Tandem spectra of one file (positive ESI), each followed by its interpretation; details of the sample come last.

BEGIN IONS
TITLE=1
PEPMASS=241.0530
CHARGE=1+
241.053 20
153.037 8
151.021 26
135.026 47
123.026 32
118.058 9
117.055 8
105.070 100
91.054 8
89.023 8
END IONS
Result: Best ion formula, uncertain: C11H13O4S+. RT 2.9 min.
Peak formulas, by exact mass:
  89.023 C3H5O3+ (loss of C8H8OS)
  91.054 C7H7+ (loss of C4H6O4S)
  105.070 C8H9+ (loss of C3H4O4S)
  117.055 C5H9O3+ (loss of C6H4OS)
  123.026 C7H7S+ (loss of C4H6O4)
  135.026 C8H7S+ (loss of C3H6O4)
  151.021 C8H7OS+ (loss of C3H6O3)
  153.037 C8H9OS+ (loss of C3H4O3)
  241.053 C11H13O4S+ precursor

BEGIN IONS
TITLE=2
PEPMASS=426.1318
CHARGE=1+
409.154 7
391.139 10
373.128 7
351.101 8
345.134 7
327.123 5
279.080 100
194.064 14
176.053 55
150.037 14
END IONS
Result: Best ion formula, uncertain: C18H24N3O7S+. RT 3.9 min.
Peak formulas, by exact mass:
  150.037 C8H8NS+
  176.053 C10H10NS+
  194.064 C10H12NOS+
  279.080 C13H15N2O3S+ (loss of C5H9NO4)
  351.101 C16H19N2O5S+ (loss of C2H5NO2)
Possible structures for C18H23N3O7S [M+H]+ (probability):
  NC(CCC(=O)NC(CSCC(=O)c1ccccc1)C(=O)NCC(=O)O)C(=O)O, p=0.15
  other, p=0.85

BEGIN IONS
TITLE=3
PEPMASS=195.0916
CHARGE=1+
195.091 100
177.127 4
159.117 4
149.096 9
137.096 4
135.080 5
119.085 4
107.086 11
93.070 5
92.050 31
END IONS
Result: Composition C13H11N2+; not identified further. RT 4.1 min.

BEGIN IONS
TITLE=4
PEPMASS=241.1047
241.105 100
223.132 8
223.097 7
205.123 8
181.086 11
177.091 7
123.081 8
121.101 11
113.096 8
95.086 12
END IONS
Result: Best ion formula, uncertain: C10H18NaO5+. RT 4.3 min.
Peak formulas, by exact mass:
  95.086 C7H11+ (loss of C3H7NaO5)
  113.096 C7H13O+ (loss of C3H5NaO4)
  121.101 C9H13+ (loss of CH5NaO5)
  123.081 C8H11O+ (loss of C2H7NaO4)
  181.086 C10H13O3+ (loss of H5NaO2)
  241.105 C10H18NaO5+ precursor

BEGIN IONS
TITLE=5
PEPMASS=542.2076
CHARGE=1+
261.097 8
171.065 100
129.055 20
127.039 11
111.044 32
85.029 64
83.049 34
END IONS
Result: Low-mass fragments fit 171.065 C8H11O4+, 129.055 C6H9O3+, 127.039 C6H7O3+, 111.044 C6H7O2+, 85.029 C4H5O2+, 83.049 C5H7O+. Formula: undetermined. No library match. RT 4.7 min.

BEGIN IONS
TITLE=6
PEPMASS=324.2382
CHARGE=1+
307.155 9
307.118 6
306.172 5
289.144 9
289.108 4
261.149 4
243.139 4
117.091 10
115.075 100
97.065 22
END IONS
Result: Best ion formula, uncertain: C15H34NO6+. This ion alone may not settle the call. RT 5.7 min.
Peak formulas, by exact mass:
  97.065 C6H9O+
  115.075 C6H11O2+
  117.091 C6H13O2+

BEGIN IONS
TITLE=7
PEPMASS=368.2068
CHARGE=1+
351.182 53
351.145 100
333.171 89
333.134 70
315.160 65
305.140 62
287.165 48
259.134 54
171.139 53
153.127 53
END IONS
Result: Likely formula C19H26O6 ([M+NH4]+, ion C19H30NO6+). RT 6.0 min.
Peak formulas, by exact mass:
  153.127 C10H17O+
  171.139 C10H19O2+ (loss of C9H11NO4)
  259.134 C16H19O3+ (loss of C3H11NO3)
  287.165 C18H23O3+ (loss of CH7NO3)
  305.140 C17H21O5+ (loss of C2H9NO)
  315.160 C19H23O4+ (loss of 2 H2O + NH3)

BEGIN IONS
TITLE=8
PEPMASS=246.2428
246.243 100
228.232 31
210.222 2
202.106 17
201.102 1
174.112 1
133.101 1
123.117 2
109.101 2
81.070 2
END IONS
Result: Likely formula C14H31NO2 ([M+H]+, ion C14H32NO2+). RT 6.2 min.
Peak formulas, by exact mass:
  81.070 C6H9+ (loss of C8H23NO2)
  109.101 C8H13+ (loss of C6H19NO2)
  123.117 C9H15+ (loss of C5H17NO2)
  210.222 C14H28N+ (loss of 2 H2O)
  228.232 C14H30NO+ (loss of H2O)
  246.243 C14H32NO2+ precursor

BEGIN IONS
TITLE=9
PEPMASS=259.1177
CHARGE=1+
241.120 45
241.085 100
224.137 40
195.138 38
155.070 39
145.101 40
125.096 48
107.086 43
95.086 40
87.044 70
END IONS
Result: Composition C12H19O6+; not identified further. RT 6.3 min.
Peak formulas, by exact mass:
  87.044 C4H7O2+ (loss of C8H12O4)
  95.086 C7H11+ (loss of C5H8O6)
  107.086 C8H11+ (loss of C4H8O6)
  125.096 C8H13O+ (loss of C4H6O5)
  145.101 C11H13+ (loss of CH6O6)
  155.070 C8H11O3+ (loss of C4H8O3)

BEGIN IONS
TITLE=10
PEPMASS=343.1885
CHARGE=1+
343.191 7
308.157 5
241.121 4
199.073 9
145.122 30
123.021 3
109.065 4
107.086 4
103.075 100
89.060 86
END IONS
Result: Best ion formula, uncertain: C17H23N6O2+. This spectrum alone may not be enough to confirm it. RT 6.6 min.
Peak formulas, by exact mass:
  103.075 C5H11O2+
  145.122 C8H17O2+ (loss of C9H6N6)
  199.073 C9H7N6+ (loss of C8H16O2)
  343.191 C17H23N6O2+ precursor
Possible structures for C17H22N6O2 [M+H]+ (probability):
  NC(N)=NCCCC1NC(=O)C(Cc2c[nH]c3ccccc23)NC1=O, p=0.25
  other, p=0.75

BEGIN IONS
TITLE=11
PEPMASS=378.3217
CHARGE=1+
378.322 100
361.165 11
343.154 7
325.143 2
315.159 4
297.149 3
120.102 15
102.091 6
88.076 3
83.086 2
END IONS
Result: Low-mass fragments fit 120.102 C5H14NO2+, 102.091 C5H12NO+, 88.076 C4H10NO+, 83.086 C6H11+. Formula: undetermined. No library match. RT 6.9 min.

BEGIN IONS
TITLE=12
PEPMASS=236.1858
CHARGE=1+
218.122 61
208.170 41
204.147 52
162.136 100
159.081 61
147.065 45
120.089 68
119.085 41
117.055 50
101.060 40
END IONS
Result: Composition C11H26NO4+; not identified further. This scan alone may not settle the call. Much of the strong signal is not assigned to this ion. RT 7.1 min.

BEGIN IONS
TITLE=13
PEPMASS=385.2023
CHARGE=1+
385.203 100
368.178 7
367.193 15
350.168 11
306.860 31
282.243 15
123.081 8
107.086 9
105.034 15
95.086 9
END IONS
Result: Losses from the precursor: H2O to 367.193. Low-mass fragments fit 123.081 C8H11O+, 107.086 C8H11+, 95.086 C7H11+. Formula: undetermined. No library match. RT 7.2 min.

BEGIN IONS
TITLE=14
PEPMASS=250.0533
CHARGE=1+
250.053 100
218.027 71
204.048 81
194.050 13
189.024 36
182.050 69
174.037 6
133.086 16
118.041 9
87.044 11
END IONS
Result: Best ion formula, uncertain: C12H12NO3S+. RT 7.2 min.
Peak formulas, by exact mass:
  87.044 C4H7O2+ (loss of C8H5NOS)
  118.041 C8H6O+•
  174.037 C10H8NS+ (loss of C2H4O3)
  189.024 C10H7NOS+•
  204.048 C11H10NOS+ (loss of CH2O2)
  218.027 C11H8NO2S+ (loss of CH4O)
  250.053 C12H12NO3S+ precursor

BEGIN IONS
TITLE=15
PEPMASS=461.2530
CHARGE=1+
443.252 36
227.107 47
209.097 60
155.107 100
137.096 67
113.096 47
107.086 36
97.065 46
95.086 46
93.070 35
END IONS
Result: Likely formula C26H36O7 ([M+H]+, ion C26H37O7+). RT 7.2 min.
Peak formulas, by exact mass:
  93.070 C7H9+
  95.086 C7H11+
  97.065 C6H9O+
  107.086 C8H11+
  113.096 C7H13O+
  137.096 C9H13O+
  155.107 C9H15O2+
  209.097 C15H13O+
  227.107 C15H15O2+

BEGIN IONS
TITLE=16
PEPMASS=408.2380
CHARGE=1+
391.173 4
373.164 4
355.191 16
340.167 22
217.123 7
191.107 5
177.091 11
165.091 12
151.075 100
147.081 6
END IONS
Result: Tentatively 2,3-bis[(3,4-dimethoxyphenyl)methyl]butane-1,4-diol, COc1ccc(CC(CO)C(CO)Cc2ccc(OC)c(OC)c2)cc1OC (C22H30O6, [M+NH4]+). Likely class: Dibenzylbutane lignans. RT 7.2 min.
Peak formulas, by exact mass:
  147.081 C10H11O+
  151.075 C9H11O2+
  165.091 C10H13O2+
  177.091 C11H13O2+
  191.107 C12H15O2+
  217.123 C14H17O2+ (loss of C8H17NO4)
  340.167 C21H24O4+•
  355.191 C22H27O4+ (loss of 2 H2O + NH3)
Possible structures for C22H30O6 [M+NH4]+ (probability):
  2,3-bis[(3,4-dimethoxyphenyl)methyl]butane-1,4-diol, COc1ccc(CC(CO)C(CO)Cc2ccc(OC)c(OC)c2)cc1OC, p=0.51
  other, p=0.49

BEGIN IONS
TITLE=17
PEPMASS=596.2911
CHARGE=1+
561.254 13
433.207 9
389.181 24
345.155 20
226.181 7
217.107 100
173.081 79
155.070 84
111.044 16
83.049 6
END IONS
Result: Likely formula C26H42O14 ([M+NH4]+, ion C26H46NO14+). RT 7.4 min.
Peak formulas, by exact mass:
  83.049 C5H7O+
  111.044 C6H7O2+
  155.070 C8H11O3+
  173.081 C8H13O4+
  217.107 C10H17O5+
  226.181 C13H24NO2+
  345.155 C16H25O8+
  389.181 C18H29O9+
  433.207 C20H33O10+ (loss of C6H13NO4)
  561.254 C26H41O13+ (loss of H2O + NH3)
Possible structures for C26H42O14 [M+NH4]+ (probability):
  O=C(O)CCCCC(=O)OCCOCCOC(=O)CCCCC(=O)OCCOCCOC(=O)CCCCC(=O)O (in silico), p=0.19
  other, p=0.81

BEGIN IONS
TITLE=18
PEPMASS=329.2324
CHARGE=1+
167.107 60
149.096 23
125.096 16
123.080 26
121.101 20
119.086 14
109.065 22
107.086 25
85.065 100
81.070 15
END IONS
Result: Likely the lipid FA 18:2;O3 (C18H32O5, [M+H]+). RT 7.5 min.
Peak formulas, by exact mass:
  81.070 C6H9+
  85.065 C5H9O+
  107.086 C8H11+
  109.065 C7H9O+
  119.086 C9H11+
  121.101 C9H13+
  123.080 C8H11O+
  125.096 C8H13O+
  149.096 C10H13O+ (loss of C8H20O4)
  167.107 C10H15O2+ (loss of C8H18O3)

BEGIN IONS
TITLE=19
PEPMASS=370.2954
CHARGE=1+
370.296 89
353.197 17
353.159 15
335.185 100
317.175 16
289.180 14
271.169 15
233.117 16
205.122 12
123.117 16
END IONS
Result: Best ion formula, uncertain: C21H40NO4+. Much of the strong signal is not assigned to this ion. RT 7.5 min.

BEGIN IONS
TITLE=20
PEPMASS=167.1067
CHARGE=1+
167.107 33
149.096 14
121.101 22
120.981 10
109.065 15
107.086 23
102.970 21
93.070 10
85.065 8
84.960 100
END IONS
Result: Composition C10H15O2+; not identified further. Possibly formed in the source. RT 7.6 min.

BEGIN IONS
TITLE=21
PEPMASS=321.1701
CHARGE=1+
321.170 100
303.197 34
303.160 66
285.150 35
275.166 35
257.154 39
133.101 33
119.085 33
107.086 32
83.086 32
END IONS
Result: Likely formula C18H24O5 ([M+H]+, ion C18H25O5+). RT 7.8 min.
Peak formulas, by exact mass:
  83.086 C6H11+
  107.086 C8H11+
  119.085 C9H11+
  133.101 C10H13+ (loss of C8H12O5)
  257.154 C17H21O2+ (loss of CH2O2 + H2O)
  285.150 C18H21O3+ (loss of 2 H2O)
  321.170 C18H25O5+ precursor

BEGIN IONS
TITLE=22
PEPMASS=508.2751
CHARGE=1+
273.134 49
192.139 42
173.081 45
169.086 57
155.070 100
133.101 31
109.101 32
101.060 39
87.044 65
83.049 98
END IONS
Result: Composition C23H42NO11+; not identified further. This scan alone may not settle the call. RT 8.0 min.
Peak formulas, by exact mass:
  83.049 C5H7O+
  87.044 C4H7O2+
  101.060 C5H9O2+
  109.101 C8H13+
  133.101 C10H13+
  155.070 C8H11O3+
  169.086 C9H13O3+
  173.081 C8H13O4+
  192.139 C12H18NO+
  273.134 C13H21O6+

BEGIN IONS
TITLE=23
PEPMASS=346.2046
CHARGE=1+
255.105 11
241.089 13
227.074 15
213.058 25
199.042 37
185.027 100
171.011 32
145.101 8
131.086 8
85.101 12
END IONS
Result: Best ion formula, uncertain: C17H32NO4S+. RT 8.3 min.
Peak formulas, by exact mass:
  85.101 C6H13+
  131.086 C10H11+
  145.101 C11H13+
  171.011 C7H7O3S+ (loss of C10H25NO)
  185.027 C8H9O3S+ (loss of C9H23NO)

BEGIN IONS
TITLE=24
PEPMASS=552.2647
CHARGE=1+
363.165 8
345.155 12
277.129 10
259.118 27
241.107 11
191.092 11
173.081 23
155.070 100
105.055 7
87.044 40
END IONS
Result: [M+NH4]+ of C24H38O13, probably CC(O)CC(=O)OC(C)CC(=O)OC(C)CC(=O)OC(C)CC(=O)OC(C)CC(=O)OC(C)CC(=O)O. RT 8.3 min.
Peak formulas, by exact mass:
  87.044 C4H7O2+
  105.055 C4H9O3+
  155.070 C8H11O3+
  173.081 C8H13O4+
  191.092 C8H15O5+
  241.107 C12H17O5+
  259.118 C12H19O6+
  277.129 C12H21O7+
  345.155 C16H25O8+
  363.165 C16H27O9+ (loss of C8H15NO4)
Possible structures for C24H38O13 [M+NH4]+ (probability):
  CC(O)CC(=O)OC(C)CC(=O)OC(C)CC(=O)OC(C)CC(=O)OC(C)CC(=O)OC(C)CC(=O)O, p=0.74
  other, p=0.26

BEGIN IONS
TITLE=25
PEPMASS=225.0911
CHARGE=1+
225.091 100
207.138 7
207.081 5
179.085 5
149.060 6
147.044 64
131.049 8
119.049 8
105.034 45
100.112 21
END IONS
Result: Tentatively 4-Hydroxychalcone, O=C(C=Cc1ccc(O)cc1)c1ccccc1 or a related isomer (C15H12O2, [M+H]+). RT 8.8 min.
Peak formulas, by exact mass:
  105.034 C7H5O+ (loss of C8H8O)
  119.049 C8H7O+ (loss of C7H6O)
  131.049 C9H7O+ (loss of C6H6O)
  147.044 C9H7O2+ (loss of C6H6)
  149.060 C9H9O2+ (loss of C6H4)
  179.085 C14H11+ (loss of CH2O2)
  207.081 C15H11O+ (loss of H2O)
  225.091 C15H13O2+ precursor
Possible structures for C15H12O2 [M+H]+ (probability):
  4-Hydroxychalcone, O=C(C=Cc1ccc(O)cc1)c1ccccc1, p=0.22
  6-(3-oxo-3-phenylprop-1-enyl)cyclohexa-2,4-dien-1-one, O=C(C=CC1C=CC=CC1=O)c1ccccc1, p=0.05
  other, p=0.73

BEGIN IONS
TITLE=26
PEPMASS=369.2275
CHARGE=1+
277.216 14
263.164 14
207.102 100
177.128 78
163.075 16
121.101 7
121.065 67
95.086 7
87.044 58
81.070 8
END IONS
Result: Tentatively Cc1cc(CCC(=O)OCCOCCOCCO)cc(C(C)(C)C)c1O (C20H32O6, [M+H]+). RT 8.9 min.
Peak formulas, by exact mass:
  81.070 C6H9+
  87.044 C4H7O2+
  95.086 C7H11+
  121.065 C8H9O+
  121.101 C9H13+
  163.075 C10H11O2+
  177.128 C12H17O+ (loss of C8H16O5)
  207.102 C12H15O3+ (loss of C8H18O3)
  263.164 C16H23O3+ (loss of C4H10O3)
  277.216 C18H29O2+ (loss of C2H4O4)
Possible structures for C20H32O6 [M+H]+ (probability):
  Cc1cc(CCC(=O)OCCOCCOCCO)cc(C(C)(C)C)c1O, p=0.56
  other, p=0.44

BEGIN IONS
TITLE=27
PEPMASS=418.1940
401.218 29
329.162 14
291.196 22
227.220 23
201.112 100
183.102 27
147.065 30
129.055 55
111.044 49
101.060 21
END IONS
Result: Low-mass fragments fit 147.065 C6H11O4+, 129.055 C6H9O3+, 111.044 C6H7O2+, 101.060 C5H9O2+. Formula: undetermined. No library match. RT 9.0 min.

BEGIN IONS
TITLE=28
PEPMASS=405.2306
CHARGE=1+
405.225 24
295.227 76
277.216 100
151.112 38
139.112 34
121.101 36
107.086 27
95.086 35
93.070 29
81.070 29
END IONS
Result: Ranked ion formulas (unconfirmed): C20H37O6S+, score 0.60. Top candidate: [M+H]+ of C20H36O6S. Assuming C20H37O6S+: peaks explained: 295.227 C18H31O3+, 277.216 C18H29O2+, 151.112 C10H15O+, 139.112 C9H15O+, 121.101 C9H13+, 107.086 C8H11+, 95.086 C7H11+, 93.070 C7H9+, 81.070 C6H9+. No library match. RT 9.2 min.

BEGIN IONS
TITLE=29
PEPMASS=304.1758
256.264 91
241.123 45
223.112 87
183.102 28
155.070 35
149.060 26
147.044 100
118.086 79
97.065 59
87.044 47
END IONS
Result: Best ion formula, uncertain: C14H26NO6+. RT 9.3 min.
Peak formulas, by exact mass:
  87.044 C4H7O2+
  97.065 C6H9O+
  118.086 C5H12NO2+ (loss of C9H14O4)
  147.044 C9H7O2+ (loss of C5H19NO4)
  149.060 C9H9O2+ (loss of C5H17NO4)
  155.070 C8H11O3+ (loss of C6H15NO3)
  183.102 C10H15O3+ (loss of C4H11NO3)

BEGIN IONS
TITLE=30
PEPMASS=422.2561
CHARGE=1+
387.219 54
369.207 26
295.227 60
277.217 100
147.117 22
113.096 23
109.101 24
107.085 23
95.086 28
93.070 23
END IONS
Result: Losses from the precursor: H2O + NH3 to 387.219. Low-mass fragments fit 147.117 C11H15+, 113.096 C7H13O+, 109.101 C8H13+, 107.085 C8H11+, 95.086 C7H11+, 93.070 C7H9+. Formula: undetermined. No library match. RT 9.3 min.

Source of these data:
Source given for the study: environmental samples
MS platform: Q Exactive
Preparation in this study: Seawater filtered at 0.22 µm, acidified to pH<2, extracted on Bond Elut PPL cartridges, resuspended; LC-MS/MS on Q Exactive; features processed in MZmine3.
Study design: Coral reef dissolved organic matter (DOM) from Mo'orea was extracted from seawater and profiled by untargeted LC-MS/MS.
Setting: coral reef, Mo'orea
Material: seawater DOM (PPL extract)
Method: Q Exactive LC-MS/MS, PPL extract
Dataset: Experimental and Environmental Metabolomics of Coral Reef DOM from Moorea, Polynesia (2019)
